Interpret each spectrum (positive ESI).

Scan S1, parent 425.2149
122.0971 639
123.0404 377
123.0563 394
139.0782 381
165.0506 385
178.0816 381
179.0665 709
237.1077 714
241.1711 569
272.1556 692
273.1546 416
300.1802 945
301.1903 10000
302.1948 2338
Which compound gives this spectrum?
Tentative composition C20H34NaO8+. The call may need more than this one scan. Much of the strong signal is not assigned to this ion. RT = 264 s

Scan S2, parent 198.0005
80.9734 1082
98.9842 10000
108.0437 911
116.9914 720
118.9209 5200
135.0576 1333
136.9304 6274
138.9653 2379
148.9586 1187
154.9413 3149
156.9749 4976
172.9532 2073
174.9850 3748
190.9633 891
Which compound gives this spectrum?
Reads as inorganic or metal-containing ion. RT = 16 s

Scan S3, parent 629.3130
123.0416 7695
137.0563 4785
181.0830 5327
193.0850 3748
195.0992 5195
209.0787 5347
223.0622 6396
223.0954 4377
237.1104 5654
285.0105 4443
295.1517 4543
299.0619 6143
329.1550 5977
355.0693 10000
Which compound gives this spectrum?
Reads as siloxane background ion. This scan alone may not settle the call. RT = 529 s

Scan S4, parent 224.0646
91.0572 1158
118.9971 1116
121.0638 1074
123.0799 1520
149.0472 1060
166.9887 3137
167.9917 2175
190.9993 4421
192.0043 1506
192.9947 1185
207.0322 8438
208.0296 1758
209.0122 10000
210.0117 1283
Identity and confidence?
Reads as metal adduct ion. RT = 295 s

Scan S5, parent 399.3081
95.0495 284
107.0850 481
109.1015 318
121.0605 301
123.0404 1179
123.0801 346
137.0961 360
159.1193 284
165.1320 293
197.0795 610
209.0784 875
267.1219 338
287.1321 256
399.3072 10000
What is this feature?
By mass alone: 109.1015 C8H13+. No formula scored well. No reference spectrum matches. RT = 448 s

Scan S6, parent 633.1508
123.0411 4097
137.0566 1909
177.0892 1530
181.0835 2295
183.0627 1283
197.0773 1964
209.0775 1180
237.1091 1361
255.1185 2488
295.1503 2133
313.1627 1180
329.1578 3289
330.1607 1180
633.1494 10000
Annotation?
No formula scored well. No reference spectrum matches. RT = 530 s

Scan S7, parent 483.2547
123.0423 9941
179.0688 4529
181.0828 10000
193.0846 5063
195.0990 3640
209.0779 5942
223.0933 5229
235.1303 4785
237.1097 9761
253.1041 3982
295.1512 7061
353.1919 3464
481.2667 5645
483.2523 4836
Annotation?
Formula candidates: C23H40NaO9+ 0.09. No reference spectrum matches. RT = 723 s

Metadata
Sample origin: Ceratotherium simum simum
MS platform: maXis
Preparation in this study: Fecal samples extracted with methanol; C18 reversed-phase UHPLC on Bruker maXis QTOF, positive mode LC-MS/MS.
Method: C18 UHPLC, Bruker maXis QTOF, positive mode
Extract: methanol
Material: feces
Study: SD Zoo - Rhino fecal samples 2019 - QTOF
